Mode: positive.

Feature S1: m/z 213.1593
95.085	35
96.081	142 <C6H10N+ (loss of C5H11NO2)>
97.088	23
98.096	759 <C6H12N+ (loss of C5H9NO2)>
99.080	37
100.112	113 <C6H14N+ (loss of C5H7NO2)>
112.112	386 <C7H14N+ (loss of C4H7NO2)>
113.107	63 <C6H13N2+ (loss of C5H8O2)>
114.091	73 <C6H12NO+ (loss of C5H9NO)>
138.127	189 <C9H16N+ (loss of C2H5NO2)>
140.143	24
141.127	23
153.138	999 <C9H17N2+ (loss of C2H4O2)>
154.122	70 <C9H16NO+ (loss of C2H5NO)>
156.138	45 <C9H18NO+ (loss of C2H3NO)>
171.149	37
171.185	25
196.169	23
213.158	192 <C11H21N2O2+ (precursor)>
Interpretation: Ion C11H21N2O2+, likely [M+H]+ of C11H20N2O2; structure open. (p = 0.90). Retention time: 4682 s.

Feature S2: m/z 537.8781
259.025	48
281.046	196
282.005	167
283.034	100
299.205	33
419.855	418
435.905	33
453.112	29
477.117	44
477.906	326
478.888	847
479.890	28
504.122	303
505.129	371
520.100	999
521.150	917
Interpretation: Likely inorganic or metal-containing ion. This scan alone may not settle the call. (p = 0.78). Retention time: 4686 s.

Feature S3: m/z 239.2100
98.096	40 <C6H12N+ (loss of C8H15NO)>
116.968	58
117.971	23
124.112	70 <C8H14N+ (loss of C6H13NO)>
125.096	40 <C8H13O+ (loss of C6H14N2)>
126.127	18 <C8H16N+ (loss of C6H11NO)>
127.131	9
138.000	28
138.127	54 <C9H16N+ (loss of C5H11NO)>
139.111	53 <C9H15O+ (loss of C5H12N2)>
139.123	12
140.126	10
156.138	13
162.000	11
164.143	65 <C11H18N+ (loss of C3H9NO)>
165.127	11
178.159	29 <C12H20N+ (loss of C2H7NO)>
179.027	32
180.995	22
182.154	333 <C11H20NO+ (loss of C3H7N)>
195.036	14
196.039	46
196.169	106 <C12H22NO+ (loss of C2H5N)>
197.040	78
221.201	80 <C14H25N2+ (loss of H2O)>
222.185	134 <C14H24NO+ (loss of NH3)>
237.195	8
239.211	999 <C14H27N2O+ (precursor)>
Interpretation: Ion C14H27N2O+, likely [M+H]+ of C14H26N2O; structure open. (p = 0.71). Retention time: 4688 s.

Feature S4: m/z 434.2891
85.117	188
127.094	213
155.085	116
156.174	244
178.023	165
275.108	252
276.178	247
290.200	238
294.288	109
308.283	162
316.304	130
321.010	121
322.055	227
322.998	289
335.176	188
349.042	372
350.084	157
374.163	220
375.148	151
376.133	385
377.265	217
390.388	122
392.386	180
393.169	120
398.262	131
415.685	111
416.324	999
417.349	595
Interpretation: Best ion formula, uncertain: C25H40NO5+. Some main peaks are unassigned, so the spectrum may be mixed. Retention time: 4691 s.

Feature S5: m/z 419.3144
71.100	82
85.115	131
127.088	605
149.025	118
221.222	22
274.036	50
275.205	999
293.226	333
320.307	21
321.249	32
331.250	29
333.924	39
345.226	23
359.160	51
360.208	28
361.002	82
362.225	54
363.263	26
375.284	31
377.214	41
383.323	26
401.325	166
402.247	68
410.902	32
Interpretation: Best ion formula, uncertain: C26H43O4+. This scan alone may not settle the call. Some main peaks are unassigned, so the spectrum may be mixed. Retention time: 4696 s.

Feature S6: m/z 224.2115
98.096	71 <C6H12N+ (loss of C7H14N2)>
100.112	102 <C6H14N+ (loss of C7H12N2)>
110.096	76 <C7H12N+ (loss of C6H14N2)>
111.080	59
112.112	45 <C7H14N+ (loss of C6H12N2)>
124.112	94 <C8H14N+ (loss of C5H12N2)>
125.096	37
125.107	250 <C7H13N2+ (loss of C6H13N)>
126.127	33
127.123	40
135.104	31
138.127	77 <C9H16N+ (loss of C4H10N2)>
141.138	32
152.143	58 <C10H18N+ (loss of C3H8N2)>
153.138	57 <C9H17N2+ (loss of C4H9N)>
155.154	31
164.106	119
164.143	999 <C11H18N+ (loss of C2H8N2)>
165.138	110 <C10H17N2+ (loss of C3H9N)>
166.158	43 <C11H20N+ (loss of C2H6N2)>
167.117	29
167.154	360 <C10H19N2+ (loss of C3H7N)>
181.169	110 <C11H21N2+ (loss of C2H5N)>
182.117	53
182.153	659
206.153	36
207.148	33
207.185	99 <C13H23N2+ (loss of NH3)>
Interpretation: Ion C13H26N3+, likely [M+H]+ of C13H25N3; structure open. (p = 0.87). Retention time: 4696 s.
Possible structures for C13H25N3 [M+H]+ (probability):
CC(C)C1N2CC3(C)CN1CC(C)(C2)C3N (0.11)
none of these (0.89)

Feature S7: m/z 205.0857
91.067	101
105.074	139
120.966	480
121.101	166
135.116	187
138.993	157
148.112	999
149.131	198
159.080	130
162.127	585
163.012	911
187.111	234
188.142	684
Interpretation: Mass differences fit CH2O2 to 159.080. Retention time: 4702 s.

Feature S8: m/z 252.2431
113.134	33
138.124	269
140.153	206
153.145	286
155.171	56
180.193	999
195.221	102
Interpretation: Ion formula C15H30N3+; adduct and structure open. This scan alone may not settle the call. Some main peaks are unassigned, so the spectrum may be mixed. Retention time: 4703 s.

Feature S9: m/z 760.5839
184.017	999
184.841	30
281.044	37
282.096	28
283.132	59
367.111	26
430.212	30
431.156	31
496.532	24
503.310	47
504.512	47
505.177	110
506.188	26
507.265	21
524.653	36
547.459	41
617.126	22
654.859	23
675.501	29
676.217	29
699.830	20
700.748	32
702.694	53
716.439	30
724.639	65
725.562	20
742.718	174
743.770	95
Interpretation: Best ion formula, uncertain: C42H83NO8P+. Retention time: 4708 s.

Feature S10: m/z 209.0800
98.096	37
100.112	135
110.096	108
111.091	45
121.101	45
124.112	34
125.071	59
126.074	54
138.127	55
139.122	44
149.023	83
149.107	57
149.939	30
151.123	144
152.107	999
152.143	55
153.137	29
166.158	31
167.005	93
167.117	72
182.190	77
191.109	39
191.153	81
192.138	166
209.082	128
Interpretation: Best ion formula, uncertain: C11H13O4+. This scan alone may not settle the call. Retention time: 4713 s.

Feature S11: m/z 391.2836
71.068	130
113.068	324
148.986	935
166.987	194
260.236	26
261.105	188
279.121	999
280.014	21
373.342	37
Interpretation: Best ion formula, uncertain: C24H39O4+. This scan alone may not settle the call. Some main peaks are unassigned, so the spectrum may be mixed. Retention time: 4719 s.

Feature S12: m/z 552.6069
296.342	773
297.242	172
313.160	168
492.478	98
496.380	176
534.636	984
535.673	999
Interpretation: Likely inorganic or metal-containing ion. This scan alone may not settle the call. (p = 0.76). Retention time: 4720 s.

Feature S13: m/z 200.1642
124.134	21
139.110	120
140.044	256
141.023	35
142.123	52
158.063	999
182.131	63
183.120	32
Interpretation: Best ion formula, uncertain: C11H22NO2+. Some main peaks are unassigned, so the spectrum may be mixed. Retention time: 4725 s.

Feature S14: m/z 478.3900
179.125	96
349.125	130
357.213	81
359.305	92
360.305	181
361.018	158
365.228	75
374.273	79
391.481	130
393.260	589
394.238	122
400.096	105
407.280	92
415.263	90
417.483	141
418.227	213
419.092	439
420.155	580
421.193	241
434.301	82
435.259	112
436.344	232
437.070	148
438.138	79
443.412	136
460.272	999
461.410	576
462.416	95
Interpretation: Best ion formula, uncertain: C29H52NO4+. This scan alone may not settle the call. Some main peaks are unassigned, so the spectrum may be mixed. Retention time: 4728 s.

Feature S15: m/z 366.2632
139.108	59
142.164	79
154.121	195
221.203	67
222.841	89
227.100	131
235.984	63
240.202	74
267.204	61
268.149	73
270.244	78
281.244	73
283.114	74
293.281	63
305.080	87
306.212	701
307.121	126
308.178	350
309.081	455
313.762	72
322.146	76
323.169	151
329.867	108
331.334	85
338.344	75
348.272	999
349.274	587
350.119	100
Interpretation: Best ion formula, uncertain: C21H36NO4+. Some main peaks are unassigned, so the spectrum may be mixed. Retention time: 4730 s.

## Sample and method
Species: Homo sapiens
Acquired on: LTQ Orbitrap Velos
This injection: treatment: mock infection; time: 36 h; method: lipidomics, positive mode, LTQ Orbitrap Velos, HSS T3 column; material: primary human airway epithelial cells; extract: MPLEx chloroform/methanol, organic phase
Project: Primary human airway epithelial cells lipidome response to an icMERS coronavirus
